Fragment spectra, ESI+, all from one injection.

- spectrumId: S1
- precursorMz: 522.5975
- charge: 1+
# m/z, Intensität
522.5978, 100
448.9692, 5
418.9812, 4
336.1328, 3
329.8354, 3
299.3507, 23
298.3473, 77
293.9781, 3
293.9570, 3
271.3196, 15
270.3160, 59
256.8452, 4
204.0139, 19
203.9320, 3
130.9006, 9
Best ion formula, uncertain: C36H76N+. The call may need more than this one scan. tR 2032 s.
Peak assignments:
- 270.3160 C18H40N+
- 298.3473 C20H44N+
- 522.5978 C36H76N+ (precursor)

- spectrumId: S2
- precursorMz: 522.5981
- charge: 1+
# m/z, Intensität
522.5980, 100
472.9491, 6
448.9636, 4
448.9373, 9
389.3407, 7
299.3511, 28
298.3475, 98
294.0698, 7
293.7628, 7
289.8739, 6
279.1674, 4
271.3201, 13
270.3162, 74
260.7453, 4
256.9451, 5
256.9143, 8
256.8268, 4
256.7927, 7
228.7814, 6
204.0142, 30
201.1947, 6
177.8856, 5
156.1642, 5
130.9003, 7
Best ion formula, uncertain: C36H76N+. The call may need more than this one scan. tR 2071 s.
Peak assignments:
- 270.3162 C18H40N+
- 298.3475 C20H44N+
- 522.5980 C36H76N+ (precursor)

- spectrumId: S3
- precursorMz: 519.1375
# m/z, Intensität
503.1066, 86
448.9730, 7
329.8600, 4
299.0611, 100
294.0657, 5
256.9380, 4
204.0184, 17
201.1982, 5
Reads as siloxane background ion. tR 2140 s.

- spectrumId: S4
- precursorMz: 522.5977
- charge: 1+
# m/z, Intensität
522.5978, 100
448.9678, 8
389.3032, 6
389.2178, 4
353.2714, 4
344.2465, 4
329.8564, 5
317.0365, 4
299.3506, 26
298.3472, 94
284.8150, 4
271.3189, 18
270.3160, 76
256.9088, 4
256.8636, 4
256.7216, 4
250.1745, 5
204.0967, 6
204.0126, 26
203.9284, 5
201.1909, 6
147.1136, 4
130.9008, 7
Best ion formula, uncertain: C36H76N+. The call may need more than this one scan. tR 2027 s.
Peak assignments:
- 270.3160 C18H40N+
- 298.3472 C20H44N+
- 522.5978 C36H76N+ (precursor)

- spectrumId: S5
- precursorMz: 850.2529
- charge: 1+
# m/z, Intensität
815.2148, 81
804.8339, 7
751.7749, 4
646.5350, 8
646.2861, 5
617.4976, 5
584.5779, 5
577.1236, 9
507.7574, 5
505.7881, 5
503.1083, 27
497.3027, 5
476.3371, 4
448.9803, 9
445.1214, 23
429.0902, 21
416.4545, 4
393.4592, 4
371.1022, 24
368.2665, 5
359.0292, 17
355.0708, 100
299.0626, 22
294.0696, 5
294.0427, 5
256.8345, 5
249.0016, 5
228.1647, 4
Reads as siloxane background ion. tR 2238 s.

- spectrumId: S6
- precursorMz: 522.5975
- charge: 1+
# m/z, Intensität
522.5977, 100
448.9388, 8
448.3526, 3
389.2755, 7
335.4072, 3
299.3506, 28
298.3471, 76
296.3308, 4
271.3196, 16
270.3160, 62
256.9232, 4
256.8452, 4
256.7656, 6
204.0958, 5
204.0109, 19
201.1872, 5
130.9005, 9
Best ion formula, uncertain: C36H76N+. The call may need more than this one scan. tR 2022 s.
Peak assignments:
- 270.3160 C18H40N+
- 296.3308 C20H42N+
- 298.3471 C20H44N+
- 522.5977 C36H76N+ (precursor)

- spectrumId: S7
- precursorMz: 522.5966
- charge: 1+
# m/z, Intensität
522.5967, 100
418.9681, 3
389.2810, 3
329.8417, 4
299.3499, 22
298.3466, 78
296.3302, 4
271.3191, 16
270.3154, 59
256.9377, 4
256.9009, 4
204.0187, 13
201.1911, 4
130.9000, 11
Tentative formulas, best first: C36H76N+ 0.24. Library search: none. tR 1984 s.

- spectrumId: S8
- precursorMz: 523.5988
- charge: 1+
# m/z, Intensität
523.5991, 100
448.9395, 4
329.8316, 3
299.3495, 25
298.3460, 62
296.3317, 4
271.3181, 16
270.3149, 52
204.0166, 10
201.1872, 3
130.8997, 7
Tentatively hexadecyl-dimethyl-octadecylazanium, CCCCCCCCCCCCCCCCCC[N+](C)(C)CCCCCCCCCCCCCCCC or a related isomer (C36H76N, [M]+). Likely class: Organonitrogen compounds. The selected precursor is its M+1 isotope peak. tR 1962 s.

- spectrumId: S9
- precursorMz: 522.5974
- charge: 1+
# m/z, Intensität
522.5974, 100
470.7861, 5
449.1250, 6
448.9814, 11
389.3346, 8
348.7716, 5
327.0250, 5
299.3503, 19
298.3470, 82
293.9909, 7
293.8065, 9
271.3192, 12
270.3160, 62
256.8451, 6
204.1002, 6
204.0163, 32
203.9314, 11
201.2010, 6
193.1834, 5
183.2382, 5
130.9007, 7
Best ion formula, uncertain: C36H76N+. The call may need more than this one scan. tR 2179 s.
Peak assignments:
- 270.3160 C18H40N+
- 298.3470 C20H44N+
- 522.5974 C36H76N+ (precursor)

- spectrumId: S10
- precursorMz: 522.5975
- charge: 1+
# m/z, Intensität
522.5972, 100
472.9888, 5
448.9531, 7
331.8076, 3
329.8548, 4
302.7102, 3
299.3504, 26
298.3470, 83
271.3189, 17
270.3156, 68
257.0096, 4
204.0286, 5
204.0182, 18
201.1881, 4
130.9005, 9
Best ion formula, uncertain: C36H76N+. The call may need more than this one scan. tR 2011 s.
Peak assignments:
- 270.3156 C18H40N+
- 298.3470 C20H44N+
- 522.5972 C36H76N+ (precursor)

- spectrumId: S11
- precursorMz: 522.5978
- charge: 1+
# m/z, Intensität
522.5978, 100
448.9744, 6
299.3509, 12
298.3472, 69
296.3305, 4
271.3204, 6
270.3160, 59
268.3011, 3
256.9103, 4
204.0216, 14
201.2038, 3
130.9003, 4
Best ion formula, uncertain: C36H76N+. The call may need more than this one scan. tR 2196 s.
Peak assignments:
- 270.3160 C18H40N+
- 296.3305 C20H42N+
- 298.3472 C20H44N+
- 522.5978 C36H76N+ (precursor)

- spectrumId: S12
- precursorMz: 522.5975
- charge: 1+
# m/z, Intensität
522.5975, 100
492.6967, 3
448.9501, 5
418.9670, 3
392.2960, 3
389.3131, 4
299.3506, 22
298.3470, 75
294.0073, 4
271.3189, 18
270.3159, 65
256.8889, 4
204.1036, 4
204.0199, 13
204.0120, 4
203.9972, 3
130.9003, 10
Best ion formula, uncertain: C36H76N+. The call may need more than this one scan. tR 2006 s.
Peak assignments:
- 270.3159 C18H40N+
- 298.3470 C20H44N+
- 522.5975 C36H76N+ (precursor)

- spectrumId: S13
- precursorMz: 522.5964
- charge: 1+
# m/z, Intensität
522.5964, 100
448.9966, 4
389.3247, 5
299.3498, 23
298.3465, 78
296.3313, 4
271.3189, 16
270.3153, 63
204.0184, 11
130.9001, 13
Tentative formulas, best first: C36H76N+ 0.35. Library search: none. tR 2148 s.

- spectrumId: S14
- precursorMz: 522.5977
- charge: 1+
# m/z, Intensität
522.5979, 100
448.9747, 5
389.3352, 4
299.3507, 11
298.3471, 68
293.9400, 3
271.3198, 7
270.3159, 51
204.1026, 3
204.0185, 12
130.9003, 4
Best ion formula, uncertain: C36H76N+. The call may need more than this one scan. tR 2191 s.
Peak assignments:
- 270.3159 C18H40N+
- 298.3471 C20H44N+
- 522.5979 C36H76N+ (precursor)

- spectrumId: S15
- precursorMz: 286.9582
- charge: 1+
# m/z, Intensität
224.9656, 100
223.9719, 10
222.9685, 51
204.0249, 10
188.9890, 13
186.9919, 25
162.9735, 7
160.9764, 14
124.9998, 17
Best ion formula, uncertain: C6H13Cl3O4P+. The selected precursor is its M+2 isotope peak. tR 2289 s.

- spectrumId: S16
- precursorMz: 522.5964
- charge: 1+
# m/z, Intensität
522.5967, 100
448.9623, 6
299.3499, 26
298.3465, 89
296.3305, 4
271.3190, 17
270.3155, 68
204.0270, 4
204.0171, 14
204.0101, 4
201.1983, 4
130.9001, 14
Tentative formulas, best first: C36H76N+ 0.33. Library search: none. tR 2153 s.

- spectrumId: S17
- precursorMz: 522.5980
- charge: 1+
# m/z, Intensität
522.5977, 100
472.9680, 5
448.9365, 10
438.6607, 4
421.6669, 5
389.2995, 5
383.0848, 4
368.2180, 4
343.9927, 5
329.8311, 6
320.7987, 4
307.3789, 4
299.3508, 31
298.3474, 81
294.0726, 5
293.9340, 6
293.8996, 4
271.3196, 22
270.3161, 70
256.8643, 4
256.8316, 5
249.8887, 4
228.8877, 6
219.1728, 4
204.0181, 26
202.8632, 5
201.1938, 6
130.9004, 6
Best ion formula, uncertain: C36H76N+. The call may need more than this one scan. tR 2056 s.
Peak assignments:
- 270.3161 C18H40N+
- 298.3474 C20H44N+
- 522.5977 C36H76N+ (precursor)

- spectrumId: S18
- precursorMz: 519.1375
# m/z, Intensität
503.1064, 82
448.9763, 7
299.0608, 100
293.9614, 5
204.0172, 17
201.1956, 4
Reads as siloxane background ion. tR 2135 s.

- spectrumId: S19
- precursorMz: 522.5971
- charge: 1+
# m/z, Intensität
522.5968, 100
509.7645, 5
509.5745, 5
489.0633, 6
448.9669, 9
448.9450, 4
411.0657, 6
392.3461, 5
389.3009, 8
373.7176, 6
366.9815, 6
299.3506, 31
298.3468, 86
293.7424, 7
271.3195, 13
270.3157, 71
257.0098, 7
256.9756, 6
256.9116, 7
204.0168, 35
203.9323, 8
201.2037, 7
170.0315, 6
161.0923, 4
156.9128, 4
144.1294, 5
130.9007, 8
Best ion formula, uncertain: C36H76N+. The call may need more than this one scan. tR 2174 s.
Peak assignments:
- 270.3157 C18H40N+
- 298.3468 C20H44N+
- 522.5968 C36H76N+ (precursor)

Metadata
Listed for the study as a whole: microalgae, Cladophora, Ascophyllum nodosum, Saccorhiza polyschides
Instrument: LTQ Orbitrap
Extract: ethyl acetate
Strain: CCAP 66-15
Material: microalgal culture extract
Data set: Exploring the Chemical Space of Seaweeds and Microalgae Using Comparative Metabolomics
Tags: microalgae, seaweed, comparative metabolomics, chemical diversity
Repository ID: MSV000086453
